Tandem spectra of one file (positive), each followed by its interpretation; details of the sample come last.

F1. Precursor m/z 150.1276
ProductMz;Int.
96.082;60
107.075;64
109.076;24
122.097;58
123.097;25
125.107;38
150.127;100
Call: Ion formula C10H16N+; adduct and structure open. This scan alone may not settle the call. Eluted at 732 s.

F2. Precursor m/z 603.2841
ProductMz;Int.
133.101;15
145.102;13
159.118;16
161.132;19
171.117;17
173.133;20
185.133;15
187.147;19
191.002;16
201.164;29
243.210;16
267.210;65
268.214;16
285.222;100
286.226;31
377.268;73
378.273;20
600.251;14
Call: A weak lead: SQMG 20:5, C29H46O11S, [M+H]+. Eluted at 397 s.
Peaks: m/z 133.101 C10H13+ | m/z 145.102 C11H13+ | m/z 159.118 C12H15+ | m/z 161.132 C12H17+ | m/z 171.117 C13H15+ | m/z 173.133 C13H17+ | m/z 185.133 C14H17+ | m/z 187.147 C14H19+ | m/z 191.002 C6H7O5S+ | m/z 201.164 C15H21+ | m/z 243.210 C18H27+ | m/z 267.210 C20H27+ | m/z 285.222 C20H29O+ | m/z 377.268 C23H37O4+

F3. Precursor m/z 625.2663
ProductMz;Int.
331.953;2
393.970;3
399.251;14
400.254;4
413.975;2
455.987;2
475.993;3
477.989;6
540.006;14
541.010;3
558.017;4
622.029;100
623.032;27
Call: Ion formula probably C29H46NaO11S+. Another ion of the same compound would help confirm this. Much of the strong signal is not assigned to this ion. Eluted at 396 s.

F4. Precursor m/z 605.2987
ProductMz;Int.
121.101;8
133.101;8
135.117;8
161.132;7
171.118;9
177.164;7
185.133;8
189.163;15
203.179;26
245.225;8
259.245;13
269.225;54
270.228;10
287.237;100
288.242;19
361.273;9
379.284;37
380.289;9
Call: By mass alone: 161.132 C12H17+, 135.117 C10H15+, 133.101 C10H13+, 121.101 C9H13+. Eluted at 419 s.

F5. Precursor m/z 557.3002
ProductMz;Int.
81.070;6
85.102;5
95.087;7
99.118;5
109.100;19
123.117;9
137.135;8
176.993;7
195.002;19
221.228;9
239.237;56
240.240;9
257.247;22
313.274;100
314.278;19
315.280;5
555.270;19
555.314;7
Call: Ion formula probably C27H51KO7P+. Another ion of the same compound would help confirm this. Eluted at 427 s.
Peaks: m/z 81.070 C6H9+ | m/z 85.102 C6H13+ | m/z 109.100 C8H13+ | m/z 123.117 C9H15+ | m/z 239.237 C16H31O+ | m/z 257.247 C16H33O2+ | m/z 313.274 C19H37O3+

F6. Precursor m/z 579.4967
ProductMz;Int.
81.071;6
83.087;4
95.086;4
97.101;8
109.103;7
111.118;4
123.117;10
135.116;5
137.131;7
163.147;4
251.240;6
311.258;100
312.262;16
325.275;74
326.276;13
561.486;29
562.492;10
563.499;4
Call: Mass differences fit H2O to 561.486. Candidate ion formulas, none certain: C36H67O5+, score 0.74. If C36H67O5+: fragment formulas: 561.486 C36H65O4+, 325.275 C20H37O3+, 311.258 C19H35O3+, 135.116 C10H15+, 123.117 C9H15+, 97.101 C7H13+, 95.086 C7H11+, 81.071 C6H9+. Eluted at 653 s.

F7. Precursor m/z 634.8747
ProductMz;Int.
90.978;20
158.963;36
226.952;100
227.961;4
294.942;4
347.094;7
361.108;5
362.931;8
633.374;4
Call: Likely inorganic or metal-containing ion. Eluted at 723 s.

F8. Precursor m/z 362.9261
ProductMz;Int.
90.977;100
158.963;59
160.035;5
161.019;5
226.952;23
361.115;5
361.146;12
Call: Likely inorganic or metal-containing ion. Eluted at 731 s.

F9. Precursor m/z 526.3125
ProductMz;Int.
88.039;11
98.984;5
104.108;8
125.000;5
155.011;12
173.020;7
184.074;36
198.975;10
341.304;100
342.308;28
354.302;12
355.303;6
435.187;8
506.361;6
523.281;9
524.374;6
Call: Likely the lipid LPS 18:0 (C24H48NO9P, [M+H]+). This scan alone may not settle the call. Eluted at 437 s.
Peaks: m/z 88.039 C3H6NO2+ | m/z 98.984 H4O4P+ | m/z 104.108 C5H14NO+ | m/z 125.000 C2H6O4P+ | m/z 155.011 C3H8O5P+ | m/z 341.304 C21H41O3+

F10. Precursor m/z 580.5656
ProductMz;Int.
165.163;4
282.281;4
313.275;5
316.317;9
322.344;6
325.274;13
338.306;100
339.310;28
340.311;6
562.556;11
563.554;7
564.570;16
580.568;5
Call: Likely formula C37H73NO3 ([M+H]+, ion C37H74NO3+). Eluted at 621 s.
Peaks: m/z 325.274 C20H37O3+ | m/z 338.306 C21H40NO2+ | m/z 562.556 C37H72NO2+ loss of H2O | m/z 580.568 C37H74NO3+ (precursor)

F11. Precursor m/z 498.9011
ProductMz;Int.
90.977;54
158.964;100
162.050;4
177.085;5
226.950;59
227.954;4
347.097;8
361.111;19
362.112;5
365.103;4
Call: Probably not a sample metabolite as such: salt cluster ion, C7H3O10F6Na6+. Eluted at 732 s.

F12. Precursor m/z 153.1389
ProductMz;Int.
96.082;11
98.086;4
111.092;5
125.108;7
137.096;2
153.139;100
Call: Ion formula probably C9H17N2+. This scan alone may not settle the call. Eluted at 686 s.

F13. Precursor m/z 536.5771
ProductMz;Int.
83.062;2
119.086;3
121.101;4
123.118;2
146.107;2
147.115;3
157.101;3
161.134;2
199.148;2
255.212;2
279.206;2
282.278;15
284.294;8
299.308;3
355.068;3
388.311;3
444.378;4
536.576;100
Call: Ion formula probably C36H74NO+. The call may need more than this one scan. Eluted at 651 s.

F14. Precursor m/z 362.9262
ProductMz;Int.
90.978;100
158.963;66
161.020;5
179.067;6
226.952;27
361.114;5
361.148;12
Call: Likely inorganic or metal-containing ion. Eluted at 729 s.

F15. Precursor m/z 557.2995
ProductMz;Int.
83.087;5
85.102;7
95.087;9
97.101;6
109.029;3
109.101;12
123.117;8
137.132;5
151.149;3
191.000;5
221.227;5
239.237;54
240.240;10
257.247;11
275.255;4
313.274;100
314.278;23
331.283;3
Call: A weak lead: SQMG 16:0, C25H48O11S, [M+H]+. Eluted at 430 s.
Peaks: m/z 85.102 C6H13+ | m/z 97.101 C7H13+ | m/z 109.101 C8H13+ | m/z 123.117 C9H15+ | m/z 137.132 C10H17+ | m/z 191.000 C6H7O5S+ | m/z 221.227 C16H29+ | m/z 239.237 C16H31O+ | m/z 257.247 C16H33O2+ | m/z 313.274 C19H37O3+

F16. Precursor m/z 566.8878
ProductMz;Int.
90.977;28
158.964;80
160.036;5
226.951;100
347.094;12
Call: Likely inorganic or metal-containing ion. Eluted at 714 s.

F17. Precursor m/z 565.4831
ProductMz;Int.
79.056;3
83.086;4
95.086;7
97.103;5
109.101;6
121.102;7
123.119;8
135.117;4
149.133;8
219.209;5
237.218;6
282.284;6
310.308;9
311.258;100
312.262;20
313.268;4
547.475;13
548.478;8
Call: Candidate ion formulas, none certain: C35H65O5+, score 0.90. Top candidate: [M+H]+ of C35H64O5. If C35H65O5+: assigned ions: 311.258 C19H35O3+, 149.133 C11H17+, 109.101 C8H13+, 95.086 C7H11+. Eluted at 633 s.

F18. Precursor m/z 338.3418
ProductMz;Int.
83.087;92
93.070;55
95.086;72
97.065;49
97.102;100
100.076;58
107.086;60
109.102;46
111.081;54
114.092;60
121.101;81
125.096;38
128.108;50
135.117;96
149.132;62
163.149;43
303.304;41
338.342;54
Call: Ion formula C22H44NO+; adduct and structure open. Class: Fatty Acyls. Eluted at 578 s.
Peaks: m/z 93.070 C7H9+ | m/z 95.086 C7H11+ | m/z 97.065 C6H9O+ | m/z 100.076 C5H10NO+ | m/z 107.086 C8H11+ | m/z 109.102 C8H13+ | m/z 111.081 C7H11O+ | m/z 114.092 C6H12NO+ | m/z 121.101 C9H13+ | m/z 125.096 C8H13O+ | m/z 135.117 C10H15+ | m/z 149.132 C11H17+ | m/z 303.304 C22H39+ loss of H2O + NH3 | m/z 338.342 C22H44NO+ (precursor)

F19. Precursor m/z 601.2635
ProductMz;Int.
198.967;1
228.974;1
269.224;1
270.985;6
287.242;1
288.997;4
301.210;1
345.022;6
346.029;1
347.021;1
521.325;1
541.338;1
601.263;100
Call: Ion formula probably C30H42NaO11+. This scan alone may not settle the call. Eluted at 426 s.
Peaks: m/z 345.022 C14H10NaO9+ | m/z 346.029 C14H11NaO9+• | m/z 601.263 C30H42NaO11+ (precursor)

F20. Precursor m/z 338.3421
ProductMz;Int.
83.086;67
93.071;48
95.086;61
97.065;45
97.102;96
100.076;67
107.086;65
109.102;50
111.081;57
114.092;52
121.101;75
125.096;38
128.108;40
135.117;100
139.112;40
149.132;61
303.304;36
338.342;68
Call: A weak lead: FA 22:1 amide, C22H43NO, [M+H]+. Eluted at 573 s.
Peaks: m/z 83.086 C6H11+ | m/z 95.086 C7H11+ | m/z 97.065 C6H9O+ | m/z 97.102 C7H13+ | m/z 100.076 C5H10NO+ | m/z 107.086 C8H11+ | m/z 109.102 C8H13+ | m/z 111.081 C7H11O+ | m/z 114.092 C6H12NO+ | m/z 121.101 C9H13+ | m/z 125.096 C8H13O+ | m/z 128.108 C7H14NO+ | m/z 135.117 C10H15+ | m/z 139.112 C9H15O+ | m/z 149.132 C11H17+ | m/z 303.304 C22H39+ loss of H2O + NH3 | m/z 338.342 C22H44NO+ (precursor)

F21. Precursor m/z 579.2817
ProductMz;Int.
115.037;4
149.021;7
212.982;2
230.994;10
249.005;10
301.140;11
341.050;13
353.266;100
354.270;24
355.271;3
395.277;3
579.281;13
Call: Likely the lipid SQMG 16:0 (C25H48O11S, [M+Na]+). Eluted at 424 s.
Peaks: m/z 230.994 C6H8NaO6S+ | m/z 249.005 C6H10NaO7S+ | m/z 353.266 C19H38NaO4+ | m/z 579.281 C25H48NaO11S+ (precursor)

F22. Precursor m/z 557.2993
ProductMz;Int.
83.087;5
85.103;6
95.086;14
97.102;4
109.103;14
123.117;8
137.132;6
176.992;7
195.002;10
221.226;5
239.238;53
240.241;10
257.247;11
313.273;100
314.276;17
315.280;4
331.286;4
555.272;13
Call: A weak lead: SQMG 16:0, C25H48O11S, [M+H]+. Eluted at 426 s.
Peaks: m/z 95.086 C7H11+ | m/z 123.117 C9H15+ | m/z 137.132 C10H17+ | m/z 221.226 C16H29+ | m/z 239.238 C16H31O+ | m/z 257.247 C16H33O2+ | m/z 313.273 C19H37O3+

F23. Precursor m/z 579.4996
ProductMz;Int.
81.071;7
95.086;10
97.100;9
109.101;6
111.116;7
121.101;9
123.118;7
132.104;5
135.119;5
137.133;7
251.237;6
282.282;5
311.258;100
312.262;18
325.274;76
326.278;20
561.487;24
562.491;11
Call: Candidate ion formulas, none certain: C36H67O5+, score 0.91. Top candidate: [M+H]+ of C36H66O5. If C36H67O5+: peaks explained: 561.487 C36H65O4+, 325.274 C20H37O3+, 311.258 C19H35O3+, 251.237 C17H31O+, 137.133 C10H17+, 123.118 C9H15+, 121.101 C9H13+, 111.116 C8H15+, 109.101 C8H13+, 97.100 C7H13+, 95.086 C7H11+, 81.071 C6H9+. Eluted at 654 s.

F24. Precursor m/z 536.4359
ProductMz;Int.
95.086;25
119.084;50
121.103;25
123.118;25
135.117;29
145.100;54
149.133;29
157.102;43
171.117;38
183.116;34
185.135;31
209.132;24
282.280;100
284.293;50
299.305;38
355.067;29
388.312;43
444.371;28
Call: By mass alone: 171.117 C13H15+, 149.133 C11H17+, 135.117 C10H15+. Eluted at 649 s.

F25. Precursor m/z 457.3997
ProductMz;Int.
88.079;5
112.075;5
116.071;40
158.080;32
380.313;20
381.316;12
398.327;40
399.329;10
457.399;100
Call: Mass differences fit C3H9N to 398.327. By mass alone: 116.071 C5H10NO2+. Eluted at 368 s.

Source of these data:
Source: Kyphosus hawaiiensis
MS platform: maXis
Preparation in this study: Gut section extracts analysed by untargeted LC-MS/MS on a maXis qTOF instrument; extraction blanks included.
Run details: material: stomach; treatment: Gracilaria diet; setting: farmed
Project: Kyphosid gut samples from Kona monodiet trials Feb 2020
